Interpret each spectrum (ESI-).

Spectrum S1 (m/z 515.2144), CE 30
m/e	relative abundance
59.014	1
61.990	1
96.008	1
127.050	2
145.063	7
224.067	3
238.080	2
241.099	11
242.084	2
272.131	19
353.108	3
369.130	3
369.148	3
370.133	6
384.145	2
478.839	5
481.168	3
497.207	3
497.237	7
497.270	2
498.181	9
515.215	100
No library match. Tentative formulas, best first: C30H31N2O6-, score 0.11. Mass differences fit H2O to 497.207. RT 405 s.

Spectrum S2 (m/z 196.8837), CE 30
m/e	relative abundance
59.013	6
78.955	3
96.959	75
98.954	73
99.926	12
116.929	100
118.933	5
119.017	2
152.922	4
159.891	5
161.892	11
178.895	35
Likely inorganic or metal-containing ion. (p = 0.80) The spectrum may be mixed. RT 413 s.

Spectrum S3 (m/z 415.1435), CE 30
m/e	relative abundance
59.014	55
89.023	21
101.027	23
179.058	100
Best ion formula, uncertain: C15H27O13-. Some main peaks are unassigned, so the spectrum may be mixed. RT 418 s.

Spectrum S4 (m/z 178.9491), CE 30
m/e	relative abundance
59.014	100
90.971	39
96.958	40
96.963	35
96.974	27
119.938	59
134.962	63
Likely inorganic or metal-containing ion. (p = 0.80). RT 409 s.

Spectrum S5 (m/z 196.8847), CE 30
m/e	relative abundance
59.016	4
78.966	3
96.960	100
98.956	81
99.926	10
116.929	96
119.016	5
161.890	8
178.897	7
Likely inorganic or metal-containing ion. (p = 0.80) The spectrum may be mixed. RT 414 s.

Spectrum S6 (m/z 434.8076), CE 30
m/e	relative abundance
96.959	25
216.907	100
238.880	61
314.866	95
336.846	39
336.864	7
Likely inorganic or metal-containing ion. (p = 0.80). RT 409 s.

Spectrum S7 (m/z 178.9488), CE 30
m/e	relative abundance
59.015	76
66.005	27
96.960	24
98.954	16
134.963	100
Likely inorganic or metal-containing ion. This scan alone may not settle the call. (p = 0.78). RT 413 s.

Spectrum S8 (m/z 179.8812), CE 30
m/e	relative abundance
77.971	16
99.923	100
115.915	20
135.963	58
Likely inorganic or metal-containing ion. This scan alone may not settle the call. (p = 0.78). RT 409 s.

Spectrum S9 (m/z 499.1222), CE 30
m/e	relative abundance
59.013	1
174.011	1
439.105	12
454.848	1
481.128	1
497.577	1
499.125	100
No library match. Tentative formulas, best first: C25H23O11-, score 0.28. Mass differences fit C2H4O2 to 439.105. By mass alone: 59.013 C2H3O2-. RT 408 s.

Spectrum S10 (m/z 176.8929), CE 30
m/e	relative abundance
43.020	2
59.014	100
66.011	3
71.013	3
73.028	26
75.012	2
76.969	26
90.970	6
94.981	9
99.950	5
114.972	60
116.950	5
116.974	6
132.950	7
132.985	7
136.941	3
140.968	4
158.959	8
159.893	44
Likely inorganic or metal-containing ion. (p = 0.80) The spectrum may be mixed. RT 407 s.

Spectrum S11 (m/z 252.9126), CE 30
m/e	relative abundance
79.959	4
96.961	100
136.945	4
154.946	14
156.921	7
Likely inorganic or metal-containing ion. (p = 0.80). RT 409 s.

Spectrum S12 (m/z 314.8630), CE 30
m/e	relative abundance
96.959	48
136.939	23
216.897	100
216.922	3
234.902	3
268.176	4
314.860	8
Likely inorganic or metal-containing ion. (p = 0.80). RT 410 s.

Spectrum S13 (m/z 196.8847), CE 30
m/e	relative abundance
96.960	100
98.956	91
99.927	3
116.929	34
Likely inorganic or metal-containing ion. (p = 0.80) The spectrum may be mixed. RT 409 s.

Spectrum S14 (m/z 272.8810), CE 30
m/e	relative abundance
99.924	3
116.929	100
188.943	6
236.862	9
Likely inorganic or metal-containing ion. This scan alone may not settle the call. (p = 0.78). RT 417 s.

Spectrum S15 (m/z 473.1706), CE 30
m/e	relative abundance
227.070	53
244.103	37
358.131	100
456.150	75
Likely formula C16H26N8O9 ([M-H]-, ion C16H25N8O9-). This scan alone may not settle the call. (p = 0.91). RT 418 s.
Annotated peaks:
m/z 358.131 C8H20N7O9- loss of C8H5N
m/z 456.150 C16H22N7O9- loss of NH3
Candidates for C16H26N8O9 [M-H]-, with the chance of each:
NCC(=O)NCC(=O)NC(CC(N)=O)C(=O)NC(CC(N)=O)C(=O)NC(CC(N)=O)C(=O)O 7%
NC(=O)CC(N)C(=O)NC(CC(N)=O)C(=O)NC(CC(N)=O)C(=O)NC(CC(N)=O)C(=O)O (in silico) 5%
NC(=O)CC(N)C(=O)NCC(=O)NCC(=O)NC(CC(N)=O)C(=O)NC(CC(N)=O)C(=O)O 5%
NCC(=O)NCC(=O)NCC(=O)NCC(=O)NCC(=O)NCC(=O)NCC(=O)NCC(=O)O 4%
NCC(=O)NCC(=O)NCC(=O)NCC(=O)NC(CC(N)=O)C(=O)NC(CC(N)=O)C(=O)O 3%
not listed 76%

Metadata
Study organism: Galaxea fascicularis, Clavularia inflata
Mass spectrometer: ABI Sciex 6600 TripleTOF
Study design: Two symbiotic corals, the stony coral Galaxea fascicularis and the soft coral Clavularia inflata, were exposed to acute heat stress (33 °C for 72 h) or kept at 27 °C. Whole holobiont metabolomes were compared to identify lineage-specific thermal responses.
Time: 72 h
Material: whole coral holobiont
Method: HILIC, negative mode
Treatment: control (27 °C)
Sample: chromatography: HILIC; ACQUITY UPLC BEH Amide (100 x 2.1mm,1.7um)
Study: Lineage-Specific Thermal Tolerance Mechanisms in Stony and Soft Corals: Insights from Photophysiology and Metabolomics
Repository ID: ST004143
